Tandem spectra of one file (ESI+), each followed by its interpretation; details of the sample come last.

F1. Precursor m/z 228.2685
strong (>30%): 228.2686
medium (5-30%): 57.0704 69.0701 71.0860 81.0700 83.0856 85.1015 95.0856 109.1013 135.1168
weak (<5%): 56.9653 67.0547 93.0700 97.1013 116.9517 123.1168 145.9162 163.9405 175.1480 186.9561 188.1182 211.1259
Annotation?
Composition C15H34N+; not identified further. Observed at 371 s.

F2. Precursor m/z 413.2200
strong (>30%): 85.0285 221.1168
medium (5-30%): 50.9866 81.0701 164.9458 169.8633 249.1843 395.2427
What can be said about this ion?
By mass alone: 85.0285 C4H5O2+, 81.0701 C6H9+. No confident formula. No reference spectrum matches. Observed at 290 s.

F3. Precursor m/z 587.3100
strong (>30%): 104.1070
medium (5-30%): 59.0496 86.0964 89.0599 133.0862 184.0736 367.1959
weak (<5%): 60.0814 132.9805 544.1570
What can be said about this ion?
Best ion formula, uncertain: C28H48N2O9P+. This ion alone may not settle the call. Observed at 366 s.
Peaks: 59.0496 C3H7O+; 60.0814 C3H10N+; 86.0964 C5H12N+; 89.0599 C4H9O2+; 104.1070 C5H14NO+; 132.9805 C2H2N2O3P+; 133.0862 C6H13O3+; 184.0736 C5H15NO4P+

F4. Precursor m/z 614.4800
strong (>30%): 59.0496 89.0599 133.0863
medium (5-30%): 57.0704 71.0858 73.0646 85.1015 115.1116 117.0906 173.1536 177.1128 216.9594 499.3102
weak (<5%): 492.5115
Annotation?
Tentatively CCCCCCCCCCCCCOCCOCCOCCOCCOCCOCCOCCOCCOCCO or a related isomer (C31H64O10, [M+NH4]+). Likely class: Organooxygen compounds. Observed at 426 s.
Chance of each structure for C31H64O10 [M+NH4]+: CCCCCCCCCCCCCOCCOCCOCCOCCOCCOCCOCCOCCOCCO, p=0.09; CCCCCCCCCCOCC(C)OCC(C)OCC(C)OCCOCCOCCOCCOCCOCCO, p=0.07; CCCCCCCOCC(C)OCC(C)OCC(C)OCC(C)OCC(C)OCC(C)OCCOCCOCCO (in silico), p=0.05; none of these, p=0.79
Peaks: 57.0704 C4H9+; 59.0496 C3H7O+; 71.0858 C5H11+; 73.0646 C4H9O+; 85.1015 C6H13+; 89.0599 C4H9O2+; 115.1116 C7H15O+; 117.0906 C6H13O2+; 133.0863 C6H13O3+; 173.1536 C10H21O2+; 177.1128 C8H17O4+

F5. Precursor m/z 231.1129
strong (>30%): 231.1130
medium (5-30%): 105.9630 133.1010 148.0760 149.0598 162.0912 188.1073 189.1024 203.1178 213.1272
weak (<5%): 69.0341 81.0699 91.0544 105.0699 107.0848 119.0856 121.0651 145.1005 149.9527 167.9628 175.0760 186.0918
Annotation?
Best ion formula, uncertain: C13H15N2O2+. Observed at 294 s.
Peaks: 69.0341 C4H5O+ loss of C9H10N2O; 81.0699 C6H9+ loss of C7H6N2O2; 91.0544 C7H7+ loss of C6H8N2O2; 105.0699 C8H9+ loss of C5H6N2O2; 107.0848 C8H11+ loss of C5H4N2O2; 119.0856 C9H11+ loss of C4H4N2O2; 121.0651 C8H9O+ loss of C5H6N2O; 133.1010 C10H13+ loss of C3H2N2O2; 145.1005 C11H13+ loss of C2H2N2O2; 148.0760 C9H10NO+ loss of C4H5NO; 149.0598 C9H9O2+ loss of C4H6N2; 162.0912 C10H12NO+ loss of C3H3NO; 175.0760 C11H11O2+ loss of C2H4N2; 186.0918 C12H12NO+ loss of CH3NO; 188.1073 C12H14NO+ loss of HNCO; 189.1024 C11H13N2O+ loss of C2H2O; 203.1178 C12H15N2O+ loss of CO; 231.1130 C13H15N2O2+ (precursor)

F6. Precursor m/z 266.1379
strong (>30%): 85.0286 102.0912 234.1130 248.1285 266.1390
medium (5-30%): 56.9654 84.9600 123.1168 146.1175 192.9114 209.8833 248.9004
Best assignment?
Best ion formula, uncertain: C14H20NO4+. This scan alone may not settle the call. Observed at 129 s.
Peaks: 85.0286 C4H5O2+ loss of C10H15NO2; 102.0912 C5H12NO+ loss of C9H8O3; 123.1168 C9H15+ loss of C5H5NO4; 146.1175 C7H16NO2+ loss of C7H4O2; 234.1130 C13H16NO3+ loss of CH4O; 248.1285 C14H18NO3+ loss of H2O; 266.1390 C14H20NO4+ (precursor)

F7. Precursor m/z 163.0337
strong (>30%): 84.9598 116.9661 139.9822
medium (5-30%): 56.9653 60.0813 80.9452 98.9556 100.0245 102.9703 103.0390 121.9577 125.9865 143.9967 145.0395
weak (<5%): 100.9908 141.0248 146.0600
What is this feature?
Likely inorganic or metal-containing ion. Observed at 47 s.

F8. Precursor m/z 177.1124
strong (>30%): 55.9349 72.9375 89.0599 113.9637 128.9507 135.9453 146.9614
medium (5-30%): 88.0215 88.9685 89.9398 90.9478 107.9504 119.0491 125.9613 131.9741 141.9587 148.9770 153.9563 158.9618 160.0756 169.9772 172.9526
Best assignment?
Likely inorganic or metal-containing ion. Observed at 57 s.

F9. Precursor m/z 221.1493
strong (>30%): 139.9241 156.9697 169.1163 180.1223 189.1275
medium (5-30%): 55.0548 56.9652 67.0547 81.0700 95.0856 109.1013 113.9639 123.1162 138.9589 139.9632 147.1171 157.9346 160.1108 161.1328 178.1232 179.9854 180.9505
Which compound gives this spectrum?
By mass alone: 109.1013 C8H13+, 95.0856 C7H11+, 55.0548 C4H7+. No confident formula. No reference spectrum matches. Observed at 444 s.

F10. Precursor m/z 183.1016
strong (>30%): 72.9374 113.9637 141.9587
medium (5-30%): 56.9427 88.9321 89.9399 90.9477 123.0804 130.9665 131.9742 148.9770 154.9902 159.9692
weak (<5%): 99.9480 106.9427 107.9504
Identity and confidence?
Likely inorganic or metal-containing ion. Observed at 162 s.

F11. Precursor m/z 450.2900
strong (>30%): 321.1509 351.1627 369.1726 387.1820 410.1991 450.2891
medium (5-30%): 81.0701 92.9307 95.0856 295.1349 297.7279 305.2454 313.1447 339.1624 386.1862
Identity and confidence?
By mass alone: 95.0856 C7H11+, 81.0701 C6H9+. No confident formula. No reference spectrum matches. Observed at 396 s.

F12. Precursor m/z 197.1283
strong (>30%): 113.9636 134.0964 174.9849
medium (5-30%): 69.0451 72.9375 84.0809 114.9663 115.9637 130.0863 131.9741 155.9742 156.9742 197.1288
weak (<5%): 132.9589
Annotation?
Likely formula C10H16N2O2 ([M+H]+, ion C10H17N2O2+). This scan alone may not settle the call. Observed at 90 s.
Peaks: 69.0451 C3H5N2+ loss of C7H12O2; 84.0809 C5H10N+ loss of C5H7NO2; 130.0863 C6H12NO2+ loss of C4H5N; 134.0964 C9H12N+ loss of CH5NO2; 197.1288 C10H17N2O2+ (precursor)

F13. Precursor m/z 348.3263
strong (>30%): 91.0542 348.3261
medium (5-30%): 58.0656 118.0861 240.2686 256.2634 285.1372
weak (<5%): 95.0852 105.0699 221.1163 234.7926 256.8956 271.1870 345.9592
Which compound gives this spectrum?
Likely formula C23H42NO ([M]+, ion C23H42NO+). Likely class: Benzene and substituted derivatives. Observed at 324 s.
Chance of each structure for C23H42NO [M]+: C[N+](C)(CCCCCCCCCCCCCCO)Cc1ccccc1 (in silico), p=0.13; CCCCCCCCCCCCC(O)C[N+](C)(C)Cc1ccccc1 (in silico), p=0.05; none of these, p=0.82
Peaks: 58.0656 C3H8N+; 91.0542 C7H7+; 95.0852 C7H11+; 105.0699 C8H9+; 240.2686 C16H34N+ loss of C7H8O; 256.2634 C16H34NO+ loss of C7H8; 348.3261 C23H42NO+ (precursor)

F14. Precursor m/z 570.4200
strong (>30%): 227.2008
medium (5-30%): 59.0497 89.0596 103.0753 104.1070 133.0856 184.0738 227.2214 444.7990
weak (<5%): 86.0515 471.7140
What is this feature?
Tentatively CCCCCCCCCCCC(=O)OCCOCCOCCOCCOCCOCCOCCOCCO or a related isomer (C28H56O10, [M+NH4]+). Observed at 407 s.
Chance of each structure for C28H56O10 [M+NH4]+: CCCCCCCCCCCC(=O)OCCOCCOCCOCCOCCOCCOCCOCCO, p=0.65; none of these, p=0.35
Peaks: 59.0497 C3H7O+; 89.0596 C4H9O2+; 103.0753 C5H11O2+; 133.0856 C6H13O3+; 184.0738 C9H12O4+•; 227.2008 C14H27O2+

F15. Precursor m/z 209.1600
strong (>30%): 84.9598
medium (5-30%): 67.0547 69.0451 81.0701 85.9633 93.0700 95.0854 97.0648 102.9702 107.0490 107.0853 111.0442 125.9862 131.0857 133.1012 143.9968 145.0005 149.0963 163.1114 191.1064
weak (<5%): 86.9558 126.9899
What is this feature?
No confident formula. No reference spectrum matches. Observed at 211 s.

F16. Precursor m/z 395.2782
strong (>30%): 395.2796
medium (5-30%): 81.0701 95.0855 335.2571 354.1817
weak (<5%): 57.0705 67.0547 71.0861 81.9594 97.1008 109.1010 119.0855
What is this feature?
Best ion formula, uncertain: C23H39O5+. Observed at 450 s.
Chance of each structure for C23H38O5 [M+H]+: 16-(4-methyl-2,5-dioxofuran-3-yl)hexadecan-2-yl acetate, CC(=O)OC(C)CCCCCCCCCCCCCCC1=C(C)C(=O)OC1=O, p=0.17; none of these, p=0.83
Peaks: 57.0705 C4H9+; 67.0547 C5H7+; 71.0861 C5H11+; 81.0701 C6H9+; 95.0855 C7H11+; 97.1008 C7H13+; 109.1010 C8H13+; 119.0855 C9H11+; 335.2571 C21H35O3+ loss of C2H4O2; 395.2796 C23H39O5+ (precursor)

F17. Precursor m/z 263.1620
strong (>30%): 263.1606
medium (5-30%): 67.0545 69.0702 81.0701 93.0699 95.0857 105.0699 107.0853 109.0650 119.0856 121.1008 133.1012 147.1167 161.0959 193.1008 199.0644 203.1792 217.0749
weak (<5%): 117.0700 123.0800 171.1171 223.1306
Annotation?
Best ion formula, uncertain: C14H24NaO3+. This spectrum alone may not be enough to confirm it. Observed at 255 s.
Peaks: 67.0545 C5H7+ loss of C9H17NaO3; 69.0702 C5H9+ loss of C9H15NaO3; 81.0701 C6H9+ loss of C8H15NaO3; 93.0699 C7H9+ loss of C7H15NaO3; 95.0857 C7H11+ loss of C7H13NaO3; 105.0699 C8H9+ loss of C6H15NaO3; 107.0853 C8H11+ loss of C6H13NaO3; 109.0650 C7H9O+ loss of C7H15NaO2; 117.0700 C9H9+ loss of C5H15NaO3; 119.0856 C9H11+ loss of C5H13NaO3; 121.1008 C9H13+ loss of C5H11NaO3; 123.0800 C8H11O+ loss of C6H13NaO2; 133.1012 C10H13+ loss of C4H11NaO3; 147.1167 C11H15+ loss of C3H9NaO3; 161.0959 C11H13O+ loss of C3H11NaO2; 171.1171 C13H15+ loss of CH9NaO3; 223.1306 C11H20NaO3+ loss of C3H4; 263.1606 C14H24NaO3+ (precursor)

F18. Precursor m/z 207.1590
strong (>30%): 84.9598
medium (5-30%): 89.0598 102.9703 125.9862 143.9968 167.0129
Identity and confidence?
Best ion formula, uncertain: C10H23O4+. This spectrum alone may not be enough to confirm it. Some main peaks are unassigned, so the spectrum may be mixed. Observed at 198 s.

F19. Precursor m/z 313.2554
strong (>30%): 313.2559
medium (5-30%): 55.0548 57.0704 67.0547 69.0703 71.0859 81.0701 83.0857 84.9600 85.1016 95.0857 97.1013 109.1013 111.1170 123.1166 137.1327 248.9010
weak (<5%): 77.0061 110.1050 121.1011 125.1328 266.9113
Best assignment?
By mass alone: 137.1327 C10H17+, 125.1328 C9H17+, 123.1166 C9H15+, 111.1170 C8H15+, 109.1013 C8H13+, 97.1013 C7H13+, 95.0857 C7H11+, 85.1016 C6H13+, 83.0857 C6H11+, 81.0701 C6H9+, 71.0859 C5H11+, 69.0703 C5H9+, 67.0547 C5H7+, 57.0704 C4H9+, 55.0548 C4H7+. No confident formula. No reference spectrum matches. Observed at 449 s.

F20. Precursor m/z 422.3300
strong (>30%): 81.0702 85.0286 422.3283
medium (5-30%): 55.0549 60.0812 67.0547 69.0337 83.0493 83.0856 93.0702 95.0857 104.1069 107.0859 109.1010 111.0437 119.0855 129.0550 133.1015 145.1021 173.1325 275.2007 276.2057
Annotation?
By mass alone: 173.1325 C13H17+, 133.1015 C10H13+, 129.0550 C6H9O3+, 119.0855 C9H11+, 109.1010 C8H13+, 107.0859 C8H11+, 104.1069 C5H14NO+, 95.0857 C7H11+, 93.0702 C7H9+, 85.0286 C4H5O2+, 83.0856 C6H11+, 83.0493 C5H7O+, 81.0702 C6H9+, 69.0337 C4H5O+, 67.0547 C5H7+, 60.0812 C3H10N+, 55.0549 C4H7+. Possible markers: 85.0286 (the acylcarnitine marker). Tentative formulas, best first: C22H48NO4S+ (89% of fragment height). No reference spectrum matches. Observed at 373 s.

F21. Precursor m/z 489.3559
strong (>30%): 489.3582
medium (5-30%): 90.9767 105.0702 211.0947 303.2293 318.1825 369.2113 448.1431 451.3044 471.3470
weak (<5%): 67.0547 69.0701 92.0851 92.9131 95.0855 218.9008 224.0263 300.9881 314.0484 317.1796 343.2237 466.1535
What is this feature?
Mass differences fit H2O to 471.3470. By mass alone: 105.0702 C8H9+, 95.0855 C7H11+, 69.0701 C5H9+, 67.0547 C5H7+. No confident formula. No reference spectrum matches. Observed at 453 s.

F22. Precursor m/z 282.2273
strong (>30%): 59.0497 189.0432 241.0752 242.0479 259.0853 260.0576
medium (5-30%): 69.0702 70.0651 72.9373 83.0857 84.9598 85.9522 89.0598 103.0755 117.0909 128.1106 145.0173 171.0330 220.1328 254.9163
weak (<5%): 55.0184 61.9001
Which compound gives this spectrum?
By mass alone: 70.0651 C4H8N+, 69.0702 C5H9+, 59.0497 C3H7O+. No confident formula. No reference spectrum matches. Observed at 154 s.

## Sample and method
Organism: Mus musculus
Acquired on: Q Exactive
Run details: material: serum; treatment: sleep deprivation; extract: methanol-water (4:1); strain: C57BL/6N; method: C18 reverse phase, positive mode, Q Exactive
Study: ONR Primary - plasma
